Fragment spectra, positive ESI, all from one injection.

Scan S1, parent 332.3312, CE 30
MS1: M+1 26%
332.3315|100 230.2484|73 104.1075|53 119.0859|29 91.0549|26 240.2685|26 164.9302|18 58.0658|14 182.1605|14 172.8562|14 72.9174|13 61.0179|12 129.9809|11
The ion is C23H42N+. Some main peaks are unassigned, so the spectrum may be mixed. Elutes at 5.8 min.

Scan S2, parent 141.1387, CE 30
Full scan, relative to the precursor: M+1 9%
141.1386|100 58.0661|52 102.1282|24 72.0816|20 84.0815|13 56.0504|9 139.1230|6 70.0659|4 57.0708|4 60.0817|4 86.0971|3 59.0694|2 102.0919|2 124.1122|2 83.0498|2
Ion C8H17N2+, likely [M+H]+ of C8H16N2; structure open. Elutes at 5.8 min.
Assigned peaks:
- 141.1386 precursor
- 102.1282 C6H16N+ loss of C2HN
- 86.0971 C5H12N+ loss of C3H5N
- 84.0815 C5H10N+ loss of C3H7N
- 72.0816 C4H10N+ loss of C4H7N
- 70.0659 C4H8N+ loss of C4H9N
- 60.0817 C3H10N+ loss of C5H7N
- 58.0661 C3H8N+ loss of C5H9N
- 57.0708 C4H9+ loss of C4H8N2
- 56.0504 C3H6N+ loss of C5H11N

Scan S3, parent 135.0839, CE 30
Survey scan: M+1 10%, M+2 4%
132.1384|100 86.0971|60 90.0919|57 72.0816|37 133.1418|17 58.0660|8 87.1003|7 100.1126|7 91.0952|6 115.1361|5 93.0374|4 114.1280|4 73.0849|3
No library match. No confident formula. Elutes at 5.8 min.

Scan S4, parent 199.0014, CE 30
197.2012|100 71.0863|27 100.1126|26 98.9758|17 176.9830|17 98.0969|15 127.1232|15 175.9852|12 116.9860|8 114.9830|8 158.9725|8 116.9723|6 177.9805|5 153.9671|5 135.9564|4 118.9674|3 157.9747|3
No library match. No confident formula. The spectrum may be mixed. Elutes at 5.8 min.

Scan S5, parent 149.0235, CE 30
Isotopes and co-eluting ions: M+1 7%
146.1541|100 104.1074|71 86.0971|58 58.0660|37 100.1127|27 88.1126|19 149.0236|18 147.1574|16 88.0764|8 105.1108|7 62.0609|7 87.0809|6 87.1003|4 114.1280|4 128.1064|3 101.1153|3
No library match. No confident formula. Elutes at 5.8 min.

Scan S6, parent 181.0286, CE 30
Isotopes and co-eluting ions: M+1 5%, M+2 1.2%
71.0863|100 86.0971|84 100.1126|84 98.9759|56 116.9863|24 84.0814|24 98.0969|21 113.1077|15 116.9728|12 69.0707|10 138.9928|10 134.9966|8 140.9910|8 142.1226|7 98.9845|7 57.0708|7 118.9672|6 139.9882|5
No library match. No confident formula. Elutes at 5.8 min.

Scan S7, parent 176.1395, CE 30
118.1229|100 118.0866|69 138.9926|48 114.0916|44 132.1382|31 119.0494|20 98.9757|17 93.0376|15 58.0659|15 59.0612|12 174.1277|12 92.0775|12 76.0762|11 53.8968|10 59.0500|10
Tentative composition C7H18N3O2+. This spectrum alone may not be enough to confirm it. The spectrum may be mixed. Elutes at 5.8 min.
Assigned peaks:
- 118.1229 C6H16NO+ loss of CH2N2O
- 118.0866 C5H12NO2+ loss of C2H6N2
- 114.0916 C6H12NO+ loss of CH6N2O
- 76.0762 C3H10NO+
- 59.0612 C2H7N2+
- 59.0500 C3H7O+
- 58.0659 C3H8N+

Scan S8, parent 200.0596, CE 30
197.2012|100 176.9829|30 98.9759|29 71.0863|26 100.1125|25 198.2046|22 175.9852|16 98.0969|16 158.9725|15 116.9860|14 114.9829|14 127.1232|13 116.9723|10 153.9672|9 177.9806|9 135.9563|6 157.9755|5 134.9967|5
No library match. No confident formula. The spectrum may be mixed. Elutes at 5.8 min.

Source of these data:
Sample origin: Homo sapiens
MS platform: Thermo Q Exactive Orbitrap
Sample metadata: strain: mobilized peripheral blood CD34+ cells; material: cultured cells; group: mPB-CD34+; chromatography: Reversed phase; ACQUITY UPLC HSS T3 (150 x 2.1mm,1.8um)
Project: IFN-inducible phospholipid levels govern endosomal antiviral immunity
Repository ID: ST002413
